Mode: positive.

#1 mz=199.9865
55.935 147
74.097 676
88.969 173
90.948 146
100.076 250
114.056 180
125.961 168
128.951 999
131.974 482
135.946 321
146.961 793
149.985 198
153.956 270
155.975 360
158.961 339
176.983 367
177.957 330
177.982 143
Reads as inorganic or metal-containing ion. Elutes at 8.9 min.

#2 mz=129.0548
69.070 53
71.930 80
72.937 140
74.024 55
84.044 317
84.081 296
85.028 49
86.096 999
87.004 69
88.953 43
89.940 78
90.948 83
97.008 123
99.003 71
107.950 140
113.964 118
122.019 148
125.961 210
Low-mass fragments fit 84.044 C4H6NO+, 74.024 C2H4NO2+, 69.070 C5H9+. Often a marker: 84.044 (glutamate or glutamine fragment); isomers are possible. Elutes at 9.0 min.

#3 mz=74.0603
55.055 11
56.050 525 C3H6N+
56.965 55
57.034 235 C3H5O+
58.030 36 C2H4NO+
59.522 36
68.527 14
71.030 29
74.060 999 C3H8NO+ (precursor)
Likely formula C3H7NO ([M+H]+, ion C3H8NO+). Elutes at 9.0 min.
Candidates for C3H7NO [M+H]+, with the chance of each: Aminoacetone, CC(=O)CN (26%); Propanamide, CCC(N)=O (4%); 3-Aminopropanal, NCCC=O (3%); other (67%)

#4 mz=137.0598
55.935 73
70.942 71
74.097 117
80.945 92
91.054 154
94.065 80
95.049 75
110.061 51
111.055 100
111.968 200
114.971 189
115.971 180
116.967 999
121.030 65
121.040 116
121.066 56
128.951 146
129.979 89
Tentative composition C8H9O2+. A better scan would help confirm this. Much of the strong signal is not assigned to this ion. Elutes at 9.0 min.

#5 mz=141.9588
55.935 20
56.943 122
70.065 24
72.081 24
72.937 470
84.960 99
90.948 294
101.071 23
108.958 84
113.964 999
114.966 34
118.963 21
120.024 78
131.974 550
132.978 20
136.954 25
Reads as inorganic or metal-containing ion. Elutes at 9.0 min.

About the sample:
Species: Mus musculus
Acquired on: Q-Exactive
Preparation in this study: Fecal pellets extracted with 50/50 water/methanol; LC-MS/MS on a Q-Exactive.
Dose: 6 weeks
Genotype: LDLR knockout
Treatment: room air control
Latitude and longitude as deposited: 32.84 N, 117.26 W
Material: feces
Time: collection 13
Medium: high-fat diet
Setting: On counter
Cage: 8
Extract: 50/50 water/methanol
Study: Mouse Fecal Metabolites
